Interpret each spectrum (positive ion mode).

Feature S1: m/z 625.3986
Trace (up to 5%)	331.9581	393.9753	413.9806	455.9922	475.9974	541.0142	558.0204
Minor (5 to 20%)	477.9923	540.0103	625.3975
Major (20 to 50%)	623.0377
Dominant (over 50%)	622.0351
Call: Ion formula probably C34H57O10+. This spectrum alone may not be enough to confirm it. Much of the strong signal is not assigned to this ion. RT 8.7 min.

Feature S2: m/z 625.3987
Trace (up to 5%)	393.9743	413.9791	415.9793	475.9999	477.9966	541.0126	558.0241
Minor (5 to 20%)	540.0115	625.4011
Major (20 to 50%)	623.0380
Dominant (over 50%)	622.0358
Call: Ion formula probably C34H57O10+. This spectrum alone may not be enough to confirm it. Much of the strong signal is not assigned to this ion. RT 8.8 min.

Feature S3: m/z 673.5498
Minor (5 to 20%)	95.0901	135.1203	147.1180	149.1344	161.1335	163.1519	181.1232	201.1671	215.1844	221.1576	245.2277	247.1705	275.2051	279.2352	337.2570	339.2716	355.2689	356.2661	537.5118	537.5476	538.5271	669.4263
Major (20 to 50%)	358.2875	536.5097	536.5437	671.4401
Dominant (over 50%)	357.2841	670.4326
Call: Low-mass fragments fit 161.1335 C12H17+, 147.1180 C11H15+. RT 9.2 min.

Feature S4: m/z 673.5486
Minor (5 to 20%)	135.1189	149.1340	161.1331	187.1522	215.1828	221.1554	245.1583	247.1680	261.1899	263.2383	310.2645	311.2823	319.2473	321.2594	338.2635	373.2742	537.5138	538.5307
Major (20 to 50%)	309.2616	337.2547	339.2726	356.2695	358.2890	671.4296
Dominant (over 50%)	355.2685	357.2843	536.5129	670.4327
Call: Low-mass fragments fit 161.1331 C12H17+. RT 9.3 min.

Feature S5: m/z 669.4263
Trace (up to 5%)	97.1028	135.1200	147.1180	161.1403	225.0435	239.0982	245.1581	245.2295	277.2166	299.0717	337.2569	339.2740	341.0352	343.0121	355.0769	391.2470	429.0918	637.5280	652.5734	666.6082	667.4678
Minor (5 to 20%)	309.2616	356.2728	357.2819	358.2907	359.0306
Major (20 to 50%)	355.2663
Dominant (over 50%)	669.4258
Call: Low-mass fragments fit 161.1403 C6H17N4O+, 147.1180 C11H15+. RT 9.3 min.

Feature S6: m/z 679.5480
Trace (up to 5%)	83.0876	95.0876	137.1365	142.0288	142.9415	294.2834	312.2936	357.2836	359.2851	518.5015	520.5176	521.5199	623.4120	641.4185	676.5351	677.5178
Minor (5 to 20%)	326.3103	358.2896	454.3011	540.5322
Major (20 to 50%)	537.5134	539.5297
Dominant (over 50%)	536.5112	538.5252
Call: Likely inorganic or metal-containing ion. (p = 0.80). RT 9.3 min.

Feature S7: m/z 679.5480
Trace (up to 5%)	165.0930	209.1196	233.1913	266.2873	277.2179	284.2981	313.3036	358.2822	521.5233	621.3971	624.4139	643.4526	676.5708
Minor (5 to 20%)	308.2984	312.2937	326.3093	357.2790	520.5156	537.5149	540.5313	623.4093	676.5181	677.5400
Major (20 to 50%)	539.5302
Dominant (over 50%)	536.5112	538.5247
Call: Likely inorganic or metal-containing ion. (p = 0.80). RT 9.4 min.

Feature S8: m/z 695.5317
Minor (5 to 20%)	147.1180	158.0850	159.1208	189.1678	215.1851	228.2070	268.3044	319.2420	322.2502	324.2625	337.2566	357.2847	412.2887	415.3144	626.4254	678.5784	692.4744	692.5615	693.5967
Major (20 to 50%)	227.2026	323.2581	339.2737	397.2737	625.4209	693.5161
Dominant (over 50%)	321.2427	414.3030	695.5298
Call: Low-mass fragments fit 147.1180 C11H15+. RT 9.5 min.

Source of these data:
Organism: Homo sapiens
MS platform: maXis
Preparation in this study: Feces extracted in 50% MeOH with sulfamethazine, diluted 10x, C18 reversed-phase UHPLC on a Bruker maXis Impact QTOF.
Sample: clinical group: HIV infection with opioid and methamphetamine addiction; extract: 50% methanol; treatment: with buffer; material: feces; method: C18 RP-UHPLC, Bruker maXis Impact
Dataset: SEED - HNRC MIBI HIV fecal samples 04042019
